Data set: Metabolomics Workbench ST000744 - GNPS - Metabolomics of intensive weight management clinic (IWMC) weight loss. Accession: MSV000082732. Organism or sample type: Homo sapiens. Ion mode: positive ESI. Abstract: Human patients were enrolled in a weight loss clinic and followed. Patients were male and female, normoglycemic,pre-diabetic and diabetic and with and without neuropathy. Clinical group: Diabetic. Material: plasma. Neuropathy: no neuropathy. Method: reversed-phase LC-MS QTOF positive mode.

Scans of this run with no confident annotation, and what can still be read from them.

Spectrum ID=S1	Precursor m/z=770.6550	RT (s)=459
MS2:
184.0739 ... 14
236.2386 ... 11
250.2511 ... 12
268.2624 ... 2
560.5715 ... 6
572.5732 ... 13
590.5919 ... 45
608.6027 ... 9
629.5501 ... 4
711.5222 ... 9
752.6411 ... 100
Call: Probably HexCer 39:1;O2, C45H87NO8, as [M+H]+.
Peak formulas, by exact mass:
  752.6411 = C45H86NO7+
  572.5732 = C39H74NO+
  560.5715 = C38H74NO+
  250.2511 = C17H32N+
  184.0739 = C12H10NO+

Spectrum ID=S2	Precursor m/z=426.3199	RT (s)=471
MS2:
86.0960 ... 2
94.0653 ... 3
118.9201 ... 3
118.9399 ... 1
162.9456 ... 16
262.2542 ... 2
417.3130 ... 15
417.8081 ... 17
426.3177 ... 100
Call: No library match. No formula scored well. Low-mass fragments fit 94.0653 C6H8N+, 86.0960 C5H12N+.

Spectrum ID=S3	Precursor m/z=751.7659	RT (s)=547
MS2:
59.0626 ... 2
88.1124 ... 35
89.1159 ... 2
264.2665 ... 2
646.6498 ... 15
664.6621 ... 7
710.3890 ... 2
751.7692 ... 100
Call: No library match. Formula candidates: C48H99N2O3+ (score 0.24, explains 56%). Low-mass fragments fit 88.1124 C5H14N+.

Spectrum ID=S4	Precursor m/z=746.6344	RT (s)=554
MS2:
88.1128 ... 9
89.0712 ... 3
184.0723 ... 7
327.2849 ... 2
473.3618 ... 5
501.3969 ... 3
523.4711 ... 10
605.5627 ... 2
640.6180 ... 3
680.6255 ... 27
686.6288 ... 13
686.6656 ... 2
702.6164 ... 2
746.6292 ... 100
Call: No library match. No formula scored well. Low-mass fragments fit 89.0712 C3H9N2O+, 88.1128 C5H14N+.

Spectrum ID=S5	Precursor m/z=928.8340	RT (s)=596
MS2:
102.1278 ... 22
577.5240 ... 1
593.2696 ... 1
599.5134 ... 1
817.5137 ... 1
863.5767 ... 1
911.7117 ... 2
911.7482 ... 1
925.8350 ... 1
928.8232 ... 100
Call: Composition C59H110NO6+; not identified further. Likely class: Glycerolipids. A better scan would help confirm this.

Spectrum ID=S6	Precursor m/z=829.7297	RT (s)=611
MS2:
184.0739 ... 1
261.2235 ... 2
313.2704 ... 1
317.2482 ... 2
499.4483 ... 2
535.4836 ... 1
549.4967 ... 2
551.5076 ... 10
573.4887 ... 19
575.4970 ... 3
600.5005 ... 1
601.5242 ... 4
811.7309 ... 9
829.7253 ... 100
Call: Composition C53H97O6+; not identified further. A better scan would help confirm this.

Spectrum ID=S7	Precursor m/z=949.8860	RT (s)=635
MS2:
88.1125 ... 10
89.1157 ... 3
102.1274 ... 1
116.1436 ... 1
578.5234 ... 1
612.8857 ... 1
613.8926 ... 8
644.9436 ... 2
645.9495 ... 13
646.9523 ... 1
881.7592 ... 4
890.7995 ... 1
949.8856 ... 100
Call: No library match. No formula scored well. Low-mass fragments fit 116.1436 C7H18N+, 102.1274 C6H16N+, 88.1125 C5H14N+.

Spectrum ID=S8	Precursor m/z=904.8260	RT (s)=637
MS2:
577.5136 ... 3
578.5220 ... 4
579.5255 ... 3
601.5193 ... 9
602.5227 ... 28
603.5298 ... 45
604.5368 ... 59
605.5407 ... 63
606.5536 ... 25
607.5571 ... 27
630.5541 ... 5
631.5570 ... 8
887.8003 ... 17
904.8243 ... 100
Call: Tentative composition C57H108NO6+. Likely class: Glycerolipids. What was isolated is the M+2 isotope of that ion.

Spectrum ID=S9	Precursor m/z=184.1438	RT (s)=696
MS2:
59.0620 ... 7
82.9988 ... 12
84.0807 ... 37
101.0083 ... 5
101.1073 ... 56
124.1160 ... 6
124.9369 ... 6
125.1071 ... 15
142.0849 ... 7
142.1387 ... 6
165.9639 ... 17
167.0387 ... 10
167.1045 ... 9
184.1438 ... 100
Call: Tentative composition C9H18N3O+. The call may need more than this one scan.
Peak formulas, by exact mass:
  184.1438 = precursor
  125.1071 = C7H13N2+
  101.1073 = C5H13N2+
  84.0807 = C5H10N+
